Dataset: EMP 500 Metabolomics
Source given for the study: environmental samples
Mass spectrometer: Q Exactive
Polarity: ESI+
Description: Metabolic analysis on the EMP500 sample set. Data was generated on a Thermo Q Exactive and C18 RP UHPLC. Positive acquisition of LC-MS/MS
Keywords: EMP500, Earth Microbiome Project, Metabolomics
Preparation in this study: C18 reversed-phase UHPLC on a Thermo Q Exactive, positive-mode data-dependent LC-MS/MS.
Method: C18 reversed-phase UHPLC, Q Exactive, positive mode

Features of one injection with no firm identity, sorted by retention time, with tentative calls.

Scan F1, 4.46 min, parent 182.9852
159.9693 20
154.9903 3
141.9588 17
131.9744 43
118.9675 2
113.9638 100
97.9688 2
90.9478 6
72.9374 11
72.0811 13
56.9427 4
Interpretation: Likely inorganic or metal-containing ion.

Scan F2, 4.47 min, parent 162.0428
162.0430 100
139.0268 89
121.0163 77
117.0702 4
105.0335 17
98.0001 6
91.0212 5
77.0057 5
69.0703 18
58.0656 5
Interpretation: Likely calcium adduct ion: CaC2H10N4O2+.

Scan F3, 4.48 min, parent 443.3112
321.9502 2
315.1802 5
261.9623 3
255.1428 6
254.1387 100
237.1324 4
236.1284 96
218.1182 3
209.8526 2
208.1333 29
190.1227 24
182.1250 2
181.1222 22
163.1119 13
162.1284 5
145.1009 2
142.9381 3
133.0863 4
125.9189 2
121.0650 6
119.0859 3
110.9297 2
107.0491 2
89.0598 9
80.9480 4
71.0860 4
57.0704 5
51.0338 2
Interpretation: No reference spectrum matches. Formula candidates: C23H43N2O6+ (89% of fragment height). Small ions: 162.1284 C11H16N+, 89.0598 C4H9O2+.

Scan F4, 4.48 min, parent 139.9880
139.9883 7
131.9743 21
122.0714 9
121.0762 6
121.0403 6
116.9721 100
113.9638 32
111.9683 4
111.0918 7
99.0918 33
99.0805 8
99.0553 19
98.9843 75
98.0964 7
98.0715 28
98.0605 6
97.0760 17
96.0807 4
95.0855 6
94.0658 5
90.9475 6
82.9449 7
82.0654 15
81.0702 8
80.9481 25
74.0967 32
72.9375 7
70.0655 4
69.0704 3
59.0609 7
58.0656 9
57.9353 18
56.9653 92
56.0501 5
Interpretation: Likely inorganic or metal-containing ion. A better scan would help confirm this.

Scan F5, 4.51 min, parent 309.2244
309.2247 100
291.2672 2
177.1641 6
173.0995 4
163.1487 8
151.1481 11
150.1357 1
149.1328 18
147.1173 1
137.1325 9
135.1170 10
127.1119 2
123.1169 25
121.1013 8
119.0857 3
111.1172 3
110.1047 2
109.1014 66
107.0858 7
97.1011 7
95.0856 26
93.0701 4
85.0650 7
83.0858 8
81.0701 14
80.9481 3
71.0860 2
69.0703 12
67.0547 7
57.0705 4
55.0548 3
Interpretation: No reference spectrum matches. Formula candidates: C19H33OS+ (100% of fragment height). Small ions: 163.1487 C12H19+, 151.1481 C11H19+, 149.1328 C11H17+, 137.1325 C10H17+, 135.1170 C10H15+, 123.1169 C9H15+, 121.1013 C9H13+, 119.0857 C9H11+, 109.1014 C8H13+, 107.0858 C8H11+, 97.1011 C7H13+, 95.0856 C7H11+, 93.0701 C7H9+, 83.0858 C6H11+, 81.0701 C6H9+, 69.0703 C5H9+, 67.0547 C5H7+, 57.0705 C4H9+.

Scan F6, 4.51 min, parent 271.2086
271.2100 100 C16H31OS+ (precursor)
255.1597 2
253.1591 3
235.2068 7 C16H27O+ (H4S lost)
217.1955 11 C16H25+ (H6OS lost)
207.2125 6
165.1639 3 C12H21+
151.1488 7 C11H19+
151.1129 2 C10H15O+
149.1330 2 C11H17+
147.1171 3 C11H15+
147.0827 2
141.1280 7 C9H17O+
137.1324 11 C10H17+
135.1172 3 C10H15+
125.1328 2 C9H17+
123.1170 22 C9H15+
121.1014 6 C9H13+
111.1170 12 C8H15+
109.1014 35 C8H13+
107.0860 2 C8H11+
99.0806 2 C6H11O+
97.1013 17 C7H13+
95.0856 43 C7H11+
93.0698 3 C7H9+
85.1013 2 C6H13+
83.0857 21 C6H11+
81.0701 36 C6H9+
77.0060 9 C2H5OS+
71.0859 11 C5H11+
69.0703 26 C5H9+
67.0545 13 C5H7+
62.9904 2 CH3OS+
58.0656 2
57.0704 26 C4H9+
55.0549 6 C4H7+
Interpretation: C16H31OS+; most likely C16H30OS as [M+H]+. No structure assigned. A better scan would help confirm this.

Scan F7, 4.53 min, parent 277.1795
277.1805 100 C17H25O3+ (precursor)
259.1134 2
249.0550 10
236.1720 11
235.1695 97 C15H23O2+ (C2H2O lost)
179.1073 11 C11H15O2+ (C6H10O lost)
165.0556 3
151.1116 3
133.1010 2
119.0857 3
107.0859 2
105.0700 3
95.0858 2
93.0702 3
91.0545 2
81.0338 4 C5H5O+
69.0700 2
57.0704 14 C4H9+
Interpretation: C17H25O3+; most likely C17H24O3 as [M+H]+. No structure assigned.
Chance of each structure for C17H24O3 [M+H]+: 0.37 (2,6-ditert-butyl-4-formylphenyl) acetate, CC(=O)Oc1c(C(C)(C)C)cc(C=O)cc1C(C)(C)C; 0.05 (3,6-ditert-butyl-2-formylphenyl) acetate, CC(=O)Oc1c(C(C)(C)C)ccc(C(C)(C)C)c1C=O; 0.04 (2,4-ditert-butyl-6-formylphenyl) acetate, CC(=O)Oc1c(C=O)cc(C(C)(C)C)cc1C(C)(C)C; 0.54 none of these

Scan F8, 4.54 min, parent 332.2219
332.2254 99 C20H30NO3+ (precursor)
314.2112 65 C20H28NO2+ (H2O lost)
286.2174 6 C19H28NO+ (CH2O2 lost)
240.2690 60
178.8067 5
107.0849 4 C8H11+
97.1015 5 C7H13+
95.0858 6 C7H11+
91.0543 100 C7H7+
86.8801 4
81.0695 5 C6H9+
74.0967 7 C4H12N+
58.0657 33 C3H8N+
57.0703 4 C4H9+
Interpretation: Tentative composition C20H30NO3+.

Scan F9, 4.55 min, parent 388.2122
292.3442 5
283.2624 40
271.7851 7
237.1327 6
213.2207 7
163.0758 100 C10H11O2+
153.0889 6
132.1020 57 C6H14NO2+
123.1177 6 C9H15+
105.0335 31 C7H5O+
74.0970 5 C4H12N+
69.0701 6 C5H9+
Interpretation: Tentative composition C22H30NO5+.

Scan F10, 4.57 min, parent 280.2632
280.2628 35 C18H34NO+ (precursor)
263.2361 50 C18H31O+ (NH3 lost)
245.2266 60 C18H29+ (H2O + NH3 lost)
224.0922 25
168.0293 100
163.1485 18 C12H19+
161.1328 24
151.1121 7 C10H15O+
149.1327 11 C11H17+
149.0233 7
147.1165 24 C11H15+
137.1325 11 C10H17+
137.0960 8 C9H13O+
135.1167 29 C10H15+
133.1010 34 C10H13+
128.1073 10 C7H14NO+
126.0916 7 C7H12NO+
123.1167 38 C9H15+
121.1015 39 C9H13+
119.0854 20 C9H11+
114.0914 8 C6H12NO+
111.1168 8 C8H15+
109.1014 65 C8H13+
107.0857 29 C8H11+
105.0700 9 C8H9+
100.0757 10 C5H10NO+
97.1012 50 C7H13+
97.0650 8 C6H9O+
95.0856 97 C7H11+
93.0698 11 C7H9+
83.0858 55 C6H11+
81.0701 70 C6H9+
69.0703 43 C5H9+
67.0546 41 C5H7+
57.0704 29 C4H9+
55.0547 22 C4H7+
Interpretation: Composition C18H34NO+; not identified further. Likely class: Fatty Acyls.

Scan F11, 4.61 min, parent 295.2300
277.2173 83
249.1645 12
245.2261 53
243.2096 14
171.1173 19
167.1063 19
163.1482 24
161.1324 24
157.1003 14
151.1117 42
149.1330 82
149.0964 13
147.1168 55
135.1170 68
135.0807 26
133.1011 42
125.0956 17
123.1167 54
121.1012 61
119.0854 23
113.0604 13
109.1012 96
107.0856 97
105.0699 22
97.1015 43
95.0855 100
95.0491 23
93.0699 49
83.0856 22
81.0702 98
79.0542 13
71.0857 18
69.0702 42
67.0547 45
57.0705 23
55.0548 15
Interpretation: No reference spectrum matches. No formula scored well. Small ions: 95.0855 C7H11+, 93.0699 C7H9+, 83.0856 C6H11+, 81.0702 C6H9+, 79.0542 C6H7+, 71.0857 C5H11+, 69.0702 C5H9+, 67.0547 C5H7+, 57.0705 C4H9+, 55.0548 C4H7+.

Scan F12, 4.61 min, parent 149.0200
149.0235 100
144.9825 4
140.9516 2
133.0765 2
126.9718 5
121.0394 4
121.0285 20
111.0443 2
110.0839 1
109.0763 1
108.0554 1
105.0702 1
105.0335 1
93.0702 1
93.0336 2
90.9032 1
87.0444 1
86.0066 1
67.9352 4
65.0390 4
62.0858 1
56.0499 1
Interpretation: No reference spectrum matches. No formula scored well. Small ions: 65.0390 C5H5+.

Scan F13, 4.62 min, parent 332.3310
332.3314 100 C23H42N+ (precursor)
315.2318 9
296.2862 2
247.1215 2
240.2682 23 C16H34N+ (C7H8 lost)
185.1512 2
133.1009 2 C10H13+
119.0857 2 C9H11+
95.0853 2 C7H11+
93.0701 2 C7H9+
91.0543 46 C7H7+
83.9816 1
82.9451 2
80.9482 3
72.0375 1
58.0656 20 C3H8N+
57.0704 3 C4H9+
Interpretation: Likely Benzyl-dimethyl-tetradecylammonium, CCCCCCCCCCCCCC[N+](C)(C)Cc1ccccc1 or a close isomer (C23H42N, [M]+).
Chance of each structure for C23H42N [M]+: 0.83 Benzyl-dimethyl-tetradecylammonium, CCCCCCCCCCCCCC[N+](C)(C)Cc1ccccc1; 0.17 none of these

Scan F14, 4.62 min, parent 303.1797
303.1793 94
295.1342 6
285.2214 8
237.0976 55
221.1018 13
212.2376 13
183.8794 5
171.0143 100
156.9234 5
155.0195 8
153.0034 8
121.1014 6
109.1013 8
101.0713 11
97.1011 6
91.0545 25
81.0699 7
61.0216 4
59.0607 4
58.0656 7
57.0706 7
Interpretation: Tentative composition C15H27O6+. This ion alone may not settle the call.

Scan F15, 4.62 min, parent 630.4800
593.1793 8
316.7963 5
177.1121 9 C8H17O4+
133.0860 48 C6H13O3+
130.1169 6
89.0600 100 C4H9O2+
85.1016 9 C6H13+
80.9479 5
71.0858 12 C5H11+
57.0705 10 C4H9+
Interpretation: [M+NH4]+ of C31H64O11; a weak lead is CCCCCCCCCCCOCCOCCOCCOCCOCCOCCOCCOCCOCCOCCO or something close to it.
Chance of each structure for C31H64O11 [M+NH4]+: 0.58 CCCCCCCCCCCOCCOCCOCCOCCOCCOCCOCCOCCOCCOCCO; 0.42 none of these
